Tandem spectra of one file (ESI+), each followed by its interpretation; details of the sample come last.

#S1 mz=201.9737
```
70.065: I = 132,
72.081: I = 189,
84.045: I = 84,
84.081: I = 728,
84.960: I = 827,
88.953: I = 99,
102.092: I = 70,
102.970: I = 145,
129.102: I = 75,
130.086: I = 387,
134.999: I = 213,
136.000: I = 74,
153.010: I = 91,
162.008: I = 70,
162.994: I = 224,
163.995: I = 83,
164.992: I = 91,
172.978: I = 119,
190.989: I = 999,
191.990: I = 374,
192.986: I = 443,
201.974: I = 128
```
No annotation. It comes off at 0.2 min.

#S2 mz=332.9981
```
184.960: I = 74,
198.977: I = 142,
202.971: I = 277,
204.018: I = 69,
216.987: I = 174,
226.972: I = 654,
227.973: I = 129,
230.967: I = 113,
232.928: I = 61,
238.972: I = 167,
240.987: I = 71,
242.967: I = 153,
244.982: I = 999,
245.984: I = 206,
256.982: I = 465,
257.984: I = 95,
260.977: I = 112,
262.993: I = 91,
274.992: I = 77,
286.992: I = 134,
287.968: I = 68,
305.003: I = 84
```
Reads as inorganic or metal-containing ion. Confidence 0.80. It comes off at 0.3 min.

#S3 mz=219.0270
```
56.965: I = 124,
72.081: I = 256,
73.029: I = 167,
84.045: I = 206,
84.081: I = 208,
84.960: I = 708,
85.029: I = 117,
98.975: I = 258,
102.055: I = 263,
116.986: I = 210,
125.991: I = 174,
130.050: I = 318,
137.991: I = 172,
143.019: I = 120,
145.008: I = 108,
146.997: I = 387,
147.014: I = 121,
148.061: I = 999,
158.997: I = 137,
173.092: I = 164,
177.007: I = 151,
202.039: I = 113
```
Small ions: 130.050 C5H8NO3+, 102.055 C4H8NO2+, 85.029 C4H5O2+, 84.045 C4H6NO+, 73.029 C3H5O2+. Commonly read as 84.045 (glutamate or glutamine fragment), though other structures fit. It comes off at 0.3 min.

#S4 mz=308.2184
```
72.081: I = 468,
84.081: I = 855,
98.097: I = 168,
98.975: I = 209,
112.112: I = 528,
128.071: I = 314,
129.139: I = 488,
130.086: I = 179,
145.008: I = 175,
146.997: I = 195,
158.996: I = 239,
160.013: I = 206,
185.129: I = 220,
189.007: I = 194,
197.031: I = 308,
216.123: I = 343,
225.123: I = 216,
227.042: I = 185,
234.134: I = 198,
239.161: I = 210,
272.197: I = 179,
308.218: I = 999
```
Losses from the precursor: 2 H2O to 272.197. Small ions: 129.139 C7H17N2+, 112.112 C7H14N+, 98.097 C6H12N+, 84.081 C5H10N+, 72.081 C4H10N+. Commonly read as 84.081 (lysine or pipecolate immonium), though other structures fit. It comes off at 0.3 min.

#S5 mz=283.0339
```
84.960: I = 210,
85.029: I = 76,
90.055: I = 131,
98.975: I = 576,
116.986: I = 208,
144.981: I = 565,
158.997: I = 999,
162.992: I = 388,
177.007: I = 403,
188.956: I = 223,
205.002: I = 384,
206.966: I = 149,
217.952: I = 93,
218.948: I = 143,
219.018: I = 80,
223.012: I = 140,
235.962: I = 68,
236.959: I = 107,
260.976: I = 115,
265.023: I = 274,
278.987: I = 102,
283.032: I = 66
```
Reads as metal adduct ion. Confidence 0.65. It comes off at 0.3 min.

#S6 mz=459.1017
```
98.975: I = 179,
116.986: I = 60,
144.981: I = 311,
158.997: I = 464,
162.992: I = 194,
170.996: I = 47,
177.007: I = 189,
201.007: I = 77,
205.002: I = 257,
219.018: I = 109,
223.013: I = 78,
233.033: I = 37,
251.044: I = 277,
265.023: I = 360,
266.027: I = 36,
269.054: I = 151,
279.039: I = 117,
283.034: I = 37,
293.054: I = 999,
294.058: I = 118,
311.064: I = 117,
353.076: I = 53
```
Ranked ion formulas (unconfirmed): C12H29O14P2+ 0.09. Losses from the precursor: C6H12O6 to 279.039. It comes off at 0.3 min.

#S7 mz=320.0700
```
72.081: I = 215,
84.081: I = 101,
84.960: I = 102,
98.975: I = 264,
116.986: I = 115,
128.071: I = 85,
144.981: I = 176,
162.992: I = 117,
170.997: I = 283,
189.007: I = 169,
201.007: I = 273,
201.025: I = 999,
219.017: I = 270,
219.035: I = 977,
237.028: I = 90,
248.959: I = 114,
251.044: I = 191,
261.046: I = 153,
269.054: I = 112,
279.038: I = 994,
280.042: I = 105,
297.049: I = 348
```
Small ions: 84.081 C5H10N+, 72.081 C4H10N+. It comes off at 0.3 min.

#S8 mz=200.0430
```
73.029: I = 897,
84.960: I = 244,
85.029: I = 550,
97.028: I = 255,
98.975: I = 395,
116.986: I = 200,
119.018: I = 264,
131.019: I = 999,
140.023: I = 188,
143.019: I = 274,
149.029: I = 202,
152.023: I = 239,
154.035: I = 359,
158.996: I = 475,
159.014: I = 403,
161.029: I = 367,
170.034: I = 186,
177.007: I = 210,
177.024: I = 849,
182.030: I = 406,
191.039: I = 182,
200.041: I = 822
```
Losses from the precursor: CH2O to 170.034, C2H4O2 to 140.023. It comes off at 0.3 min.

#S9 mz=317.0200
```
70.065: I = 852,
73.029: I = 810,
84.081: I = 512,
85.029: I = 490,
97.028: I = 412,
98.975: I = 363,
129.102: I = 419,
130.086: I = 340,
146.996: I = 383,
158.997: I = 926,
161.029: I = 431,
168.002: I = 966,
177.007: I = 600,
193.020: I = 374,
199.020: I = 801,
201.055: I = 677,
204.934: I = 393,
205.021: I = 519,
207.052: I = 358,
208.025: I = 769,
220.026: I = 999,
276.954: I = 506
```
Ranked ion formulas (unconfirmed): C7H14N2O8PS+ 0.13. Small ions: 85.029 C4H5O2+, 84.081 C5H10N+, 73.029 C3H5O2+, 70.065 C4H8N+. Commonly read as 84.081 (lysine or pipecolate immonium), 70.065 (proline immonium), though other structures fit. It comes off at 0.3 min.

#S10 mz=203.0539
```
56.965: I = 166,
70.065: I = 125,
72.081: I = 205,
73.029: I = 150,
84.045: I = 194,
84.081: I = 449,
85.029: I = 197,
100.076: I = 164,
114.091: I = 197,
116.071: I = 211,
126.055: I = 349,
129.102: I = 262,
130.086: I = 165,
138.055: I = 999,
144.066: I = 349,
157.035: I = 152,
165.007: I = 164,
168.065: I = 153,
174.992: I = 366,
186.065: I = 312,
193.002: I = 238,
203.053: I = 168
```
Ion formula probably C7H8N4NaO2+. It comes off at 0.3 min.

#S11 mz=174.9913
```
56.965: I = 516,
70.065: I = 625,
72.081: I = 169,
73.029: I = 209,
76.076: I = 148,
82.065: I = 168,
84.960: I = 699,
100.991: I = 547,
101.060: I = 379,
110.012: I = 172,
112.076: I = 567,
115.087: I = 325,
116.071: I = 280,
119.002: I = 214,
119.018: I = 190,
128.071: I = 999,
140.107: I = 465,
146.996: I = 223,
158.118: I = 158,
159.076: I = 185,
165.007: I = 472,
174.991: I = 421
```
Losses from the precursor: CO to 146.996, C2H2O3 to 100.991. It comes off at 0.3 min.

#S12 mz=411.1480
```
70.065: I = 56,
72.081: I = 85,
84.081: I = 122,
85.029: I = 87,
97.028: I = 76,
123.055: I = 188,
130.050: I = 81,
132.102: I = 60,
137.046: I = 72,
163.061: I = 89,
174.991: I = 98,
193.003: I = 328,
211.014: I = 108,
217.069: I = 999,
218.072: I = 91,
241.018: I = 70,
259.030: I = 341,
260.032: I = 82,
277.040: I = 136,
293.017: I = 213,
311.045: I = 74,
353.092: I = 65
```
Small ions: 130.050 C5H8NO3+, 85.029 C4H5O2+, 84.081 C5H10N+, 72.081 C4H10N+, 70.065 C4H8N+. It comes off at 0.4 min.

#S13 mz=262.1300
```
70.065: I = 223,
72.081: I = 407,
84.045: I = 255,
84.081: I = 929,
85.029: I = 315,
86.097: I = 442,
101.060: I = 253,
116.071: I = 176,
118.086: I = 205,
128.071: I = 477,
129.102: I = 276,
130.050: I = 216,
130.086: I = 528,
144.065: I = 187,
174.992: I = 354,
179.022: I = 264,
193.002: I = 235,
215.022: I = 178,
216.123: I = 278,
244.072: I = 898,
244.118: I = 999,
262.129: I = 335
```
Ion formula probably C11H20NO6+. This scan alone may not settle the call. Confidence 0.60. It comes off at 0.4 min.
Peak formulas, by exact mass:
  262.129 precursor
  244.118 C11H18NO5+ (H2O lost)
  216.123 C10H18NO4+ (CH2O2 lost)
  144.065 C6H10NO3+ (C5H10O3 lost)
  130.086 C6H12NO2+ (C5H8O4 lost)
  130.050 C5H8NO3+ (C6H12O3 lost)
  128.071 C6H10NO2+ (C5H10O4 lost)
  118.086 C5H12NO2+ (C6H8O4 lost)
  116.071 C5H10NO2+ (C6H10O4 lost)
  101.060 C5H9O2+ (C6H11NO4 lost)
  86.097 C5H12N+ (C6H8O6 lost)
  85.029 C4H5O2+ (C7H15NO4 lost)
  84.081 C5H10N+ (C6H10O6 lost)
  84.045 C4H6NO+ (C7H14O5 lost)
  72.081 C4H10N+ (C7H10O6 lost)
  70.065 C4H8N+ (C7H12O6 lost)

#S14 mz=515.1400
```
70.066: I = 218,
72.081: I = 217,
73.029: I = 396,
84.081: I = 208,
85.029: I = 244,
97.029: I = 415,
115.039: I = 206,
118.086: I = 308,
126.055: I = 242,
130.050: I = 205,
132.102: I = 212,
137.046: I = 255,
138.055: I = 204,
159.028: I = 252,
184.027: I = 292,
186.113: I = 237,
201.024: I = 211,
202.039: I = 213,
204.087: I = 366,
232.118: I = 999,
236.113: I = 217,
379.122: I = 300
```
Small ions: 130.050 C5H8NO3+, 118.086 C5H12NO2+, 115.039 C5H7O3+, 85.029 C4H5O2+, 84.081 C5H10N+, 73.029 C3H5O2+, 72.081 C4H10N+, 70.066 C4H8N+. Commonly read as 84.081 (lysine or pipecolate immonium), 70.066 (proline immonium), though other structures fit. It comes off at 0.4 min.

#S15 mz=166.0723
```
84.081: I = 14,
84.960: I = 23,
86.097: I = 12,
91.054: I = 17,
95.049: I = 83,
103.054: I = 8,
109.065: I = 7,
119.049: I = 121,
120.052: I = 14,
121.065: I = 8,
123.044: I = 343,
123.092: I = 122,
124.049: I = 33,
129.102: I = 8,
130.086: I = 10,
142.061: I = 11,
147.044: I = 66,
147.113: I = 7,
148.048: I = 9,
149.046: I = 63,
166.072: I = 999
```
Ion formula probably C6H8N5O+. It comes off at 0.4 min.

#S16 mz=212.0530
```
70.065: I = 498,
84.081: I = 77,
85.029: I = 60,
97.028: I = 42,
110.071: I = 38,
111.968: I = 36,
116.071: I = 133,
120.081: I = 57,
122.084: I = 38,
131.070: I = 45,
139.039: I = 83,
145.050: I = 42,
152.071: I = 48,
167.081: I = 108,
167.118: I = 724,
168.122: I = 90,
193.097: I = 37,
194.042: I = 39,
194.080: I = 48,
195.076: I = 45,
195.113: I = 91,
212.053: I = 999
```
The ion is C7H11NNaO5+. Another ion of the same compound would help confirm this. It comes off at 0.4 min.

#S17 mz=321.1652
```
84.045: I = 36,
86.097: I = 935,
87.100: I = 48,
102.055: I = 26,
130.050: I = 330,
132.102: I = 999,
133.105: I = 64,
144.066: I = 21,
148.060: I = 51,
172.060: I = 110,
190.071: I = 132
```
Small ions: 130.050 C5H8NO3+, 86.097 C5H12N+. Commonly read as 86.097 (leucine or isoleucine immonium), though other structures fit. It comes off at 0.4 min.

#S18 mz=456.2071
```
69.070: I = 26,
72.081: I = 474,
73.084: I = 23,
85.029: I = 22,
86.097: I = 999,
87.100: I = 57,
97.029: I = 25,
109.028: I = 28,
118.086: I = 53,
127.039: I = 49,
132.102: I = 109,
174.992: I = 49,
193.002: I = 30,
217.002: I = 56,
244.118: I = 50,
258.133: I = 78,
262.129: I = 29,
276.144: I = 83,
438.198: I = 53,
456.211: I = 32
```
Ion C18H34NO12+, likely [M+H]+ of C18H33NO12; structure open. Confidence 0.77. It comes off at 0.4 min.
Possible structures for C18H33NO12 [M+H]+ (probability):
  CC(C)CC(NC1OC(CO)C(OC2OC(CO)C(O)C(O)C2O)C(O)C1O)C(=O)O 7%
  CC(C)CC(N)C(=O)OC1C(O)C(CO)OC(OC2OC(CO)C(O)C(O)C2O)C1O 4%
  CC(C)CC(N)C(=O)OCC1OC(OC2C(CO)OC(O)C(O)C2O)C(O)C(O)C1O 3%
  not listed 86%
Peak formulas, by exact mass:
  456.211 precursor
  438.198 C18H32NO11+ (H2O lost)
  276.144 C12H22NO6+ (C6H12O6 lost)
  258.133 C12H20NO5+ (C6H14O7 lost)
  244.118 C11H18NO5+
  132.102 C6H14NO2+
  127.039 C6H7O3+
  118.086 C5H12NO2+
  86.097 C5H12N+
  72.081 C4H10N+

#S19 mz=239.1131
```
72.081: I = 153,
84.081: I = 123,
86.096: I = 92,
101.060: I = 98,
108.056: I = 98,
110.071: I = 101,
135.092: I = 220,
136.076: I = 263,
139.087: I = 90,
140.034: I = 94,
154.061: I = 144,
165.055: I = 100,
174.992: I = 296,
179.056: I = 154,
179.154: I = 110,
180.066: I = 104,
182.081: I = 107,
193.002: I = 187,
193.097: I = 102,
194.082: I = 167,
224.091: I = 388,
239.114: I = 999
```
Ion formula probably C10H15N4O3+. This spectrum alone may not be enough to confirm it. Confidence 0.76. It comes off at 0.4 min.
Peak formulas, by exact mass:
  239.114 precursor
  224.091 C9H12N4O3+•
  182.081 C9H12NO3+ (CH3N3 lost)
  180.066 C9H10NO3+ (CH5N3 lost)
  179.056 C7H7N4O2+ (C3H8O lost)
  154.061 C6H8N3O2+ (C4H7NO lost)
  140.034 C6H6NO3+ (C4H9N3 lost)
  139.087 C7H11N2O+ (C3H4N2O2 lost)
  136.076 C8H10NO+ (C2H5N3O2 lost)
  135.092 C8H11N2+ (C2H4N2O3 lost)
  110.071 C5H8N3+ (C5H7NO3 lost)
  108.056 C5H6N3+ (C5H9NO3 lost)
  101.060 C5H9O2+ (C5H6N4O lost)
  86.096 C5H12N+ (C5H3N3O3 lost)
  84.081 C5H10N+ (C5H5N3O3 lost)
  72.081 C4H10N+ (C6H5N3O3 lost)

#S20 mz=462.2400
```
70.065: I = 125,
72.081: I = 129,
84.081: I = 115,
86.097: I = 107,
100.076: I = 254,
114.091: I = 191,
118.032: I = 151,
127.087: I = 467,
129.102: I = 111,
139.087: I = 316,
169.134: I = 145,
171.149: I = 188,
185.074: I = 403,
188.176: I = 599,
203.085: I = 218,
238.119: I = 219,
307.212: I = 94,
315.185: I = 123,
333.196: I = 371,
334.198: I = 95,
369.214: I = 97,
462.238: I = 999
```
Ranked ion formulas (unconfirmed): C24H36N3O4S+ 0.10. Losses from the precursor: C5H7NO3 to 333.196. Small ions: 169.134 C9H17N2O+, 86.097 C5H12N+, 84.081 C5H10N+, 72.081 C4H10N+, 70.065 C4H8N+. Commonly read as 86.097 (leucine or isoleucine immonium), 84.081 (lysine or pipecolate immonium), 70.065 (proline immonium), though other structures fit. It comes off at 0.5 min.

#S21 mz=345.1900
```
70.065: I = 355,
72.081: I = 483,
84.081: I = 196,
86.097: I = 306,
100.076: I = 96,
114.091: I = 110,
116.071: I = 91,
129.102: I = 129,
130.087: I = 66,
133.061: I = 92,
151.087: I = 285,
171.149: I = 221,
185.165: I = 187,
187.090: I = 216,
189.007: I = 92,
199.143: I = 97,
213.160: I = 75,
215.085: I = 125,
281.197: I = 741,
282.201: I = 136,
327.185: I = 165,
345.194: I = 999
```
Small ions: 116.071 C5H10NO2+, 86.097 C5H12N+, 84.081 C5H10N+, 72.081 C4H10N+, 70.065 C4H8N+. Commonly read as 86.097 (leucine or isoleucine immonium), 84.081 (lysine or pipecolate immonium), 70.065 (proline immonium), though other structures fit. It comes off at 0.5 min.

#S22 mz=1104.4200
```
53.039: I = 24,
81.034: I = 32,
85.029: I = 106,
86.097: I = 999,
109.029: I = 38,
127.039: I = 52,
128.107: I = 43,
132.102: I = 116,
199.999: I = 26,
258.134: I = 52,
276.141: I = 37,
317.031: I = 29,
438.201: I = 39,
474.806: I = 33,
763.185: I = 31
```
Small ions: 86.097 C5H12N+, 85.029 C4H5O2+. Commonly read as 86.097 (leucine or isoleucine immonium), though other structures fit. It comes off at 0.5 min.

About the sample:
Source: Rattus norvegicus
Acquired on: Q Exactive
This injection: material: feces
Project: ONR RatStudy
MassIVE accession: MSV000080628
